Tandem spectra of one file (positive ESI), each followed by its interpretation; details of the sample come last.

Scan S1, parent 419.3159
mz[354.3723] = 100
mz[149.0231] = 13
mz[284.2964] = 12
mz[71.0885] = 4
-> Ion formula probably C26H43O4+. This scan alone may not settle the call. Some main peaks are unassigned, so the spectrum may be mixed. Observed at 306 s.

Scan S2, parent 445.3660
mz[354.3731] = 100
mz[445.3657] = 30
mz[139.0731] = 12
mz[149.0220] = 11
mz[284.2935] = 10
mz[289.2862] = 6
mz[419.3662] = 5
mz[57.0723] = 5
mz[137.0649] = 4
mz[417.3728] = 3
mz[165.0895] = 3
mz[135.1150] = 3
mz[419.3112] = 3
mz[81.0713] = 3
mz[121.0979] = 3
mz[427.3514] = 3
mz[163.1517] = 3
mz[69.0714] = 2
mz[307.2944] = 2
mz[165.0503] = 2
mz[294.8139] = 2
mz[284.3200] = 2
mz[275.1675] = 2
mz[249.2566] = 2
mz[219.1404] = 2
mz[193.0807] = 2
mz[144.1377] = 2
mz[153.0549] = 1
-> Ion formula probably C29H49O3+. This scan alone may not settle the call. Some main peaks are unassigned, so the spectrum may be mixed. Observed at 306 s.

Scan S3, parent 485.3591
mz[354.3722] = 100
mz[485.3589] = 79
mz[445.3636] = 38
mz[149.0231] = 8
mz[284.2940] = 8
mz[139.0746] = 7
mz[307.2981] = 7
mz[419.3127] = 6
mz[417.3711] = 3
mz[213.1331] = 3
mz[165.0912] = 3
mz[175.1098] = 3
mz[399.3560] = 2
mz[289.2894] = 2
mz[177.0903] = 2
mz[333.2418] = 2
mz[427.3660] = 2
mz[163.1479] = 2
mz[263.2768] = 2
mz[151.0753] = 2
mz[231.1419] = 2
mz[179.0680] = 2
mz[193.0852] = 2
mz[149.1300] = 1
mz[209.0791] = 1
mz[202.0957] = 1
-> Ion formula C29H50NaO4+; adduct and structure open. Another ion of the same compound would help confirm this. Observed at 306 s.

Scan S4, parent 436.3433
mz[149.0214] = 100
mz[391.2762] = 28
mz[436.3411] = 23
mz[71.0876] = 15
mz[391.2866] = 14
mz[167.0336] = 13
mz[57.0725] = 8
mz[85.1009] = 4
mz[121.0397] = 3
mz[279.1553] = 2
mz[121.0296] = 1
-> Losses from the precursor: C2H7N to 391.2866. Ion formula C26H46NO4+; adduct and structure open. This scan alone may not settle the call. Some main peaks are unassigned, so the spectrum may be mixed. Observed at 308 s.

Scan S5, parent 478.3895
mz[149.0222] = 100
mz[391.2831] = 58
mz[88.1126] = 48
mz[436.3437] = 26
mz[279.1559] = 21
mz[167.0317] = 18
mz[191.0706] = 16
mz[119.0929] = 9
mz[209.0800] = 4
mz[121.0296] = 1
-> Losses from the precursor: C3H6 to 436.3437. Assigned ions: 391.2831 C24H39O4+, 149.0222 C8H5O3+, 88.1126 C5H14N+. Ion formula probably C29H52NO4+. Observed at 308 s.

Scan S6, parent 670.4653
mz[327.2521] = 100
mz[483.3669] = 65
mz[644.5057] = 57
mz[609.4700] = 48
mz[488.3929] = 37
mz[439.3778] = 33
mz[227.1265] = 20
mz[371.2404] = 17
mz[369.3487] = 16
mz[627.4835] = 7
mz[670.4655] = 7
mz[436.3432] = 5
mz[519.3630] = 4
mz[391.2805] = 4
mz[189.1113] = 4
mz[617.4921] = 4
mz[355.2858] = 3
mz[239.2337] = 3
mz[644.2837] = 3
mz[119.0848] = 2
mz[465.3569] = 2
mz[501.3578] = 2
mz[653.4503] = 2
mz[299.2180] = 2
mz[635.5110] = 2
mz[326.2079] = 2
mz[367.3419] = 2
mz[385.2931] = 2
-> Ion formula probably C40H64NO7+. The call may need more than this one scan. Observed at 309 s.

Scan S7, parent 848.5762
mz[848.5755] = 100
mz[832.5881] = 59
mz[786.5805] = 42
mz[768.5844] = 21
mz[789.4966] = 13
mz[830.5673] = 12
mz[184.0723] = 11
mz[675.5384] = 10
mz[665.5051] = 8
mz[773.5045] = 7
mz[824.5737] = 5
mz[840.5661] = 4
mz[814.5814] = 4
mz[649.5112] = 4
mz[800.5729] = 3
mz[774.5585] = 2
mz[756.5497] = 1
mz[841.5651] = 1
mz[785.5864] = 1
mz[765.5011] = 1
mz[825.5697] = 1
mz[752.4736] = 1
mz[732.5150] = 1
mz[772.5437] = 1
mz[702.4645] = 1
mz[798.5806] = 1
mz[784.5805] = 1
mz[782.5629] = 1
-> Losses from the precursor: H2O to 830.5673. Fragments: 830.5673 C46H82NNaO8P+, 773.5045 C43H75NaO8P+. Ion formula probably C46H84NNaO9P+. Observed at 310 s.

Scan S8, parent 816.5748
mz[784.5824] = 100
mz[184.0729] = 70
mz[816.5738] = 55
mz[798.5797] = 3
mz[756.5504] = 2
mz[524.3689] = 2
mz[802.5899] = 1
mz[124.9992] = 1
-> Ion formula probably C44H83NO10P+. Observed at 312 s.

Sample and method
Species: Homo sapiens
Material: plasma
Data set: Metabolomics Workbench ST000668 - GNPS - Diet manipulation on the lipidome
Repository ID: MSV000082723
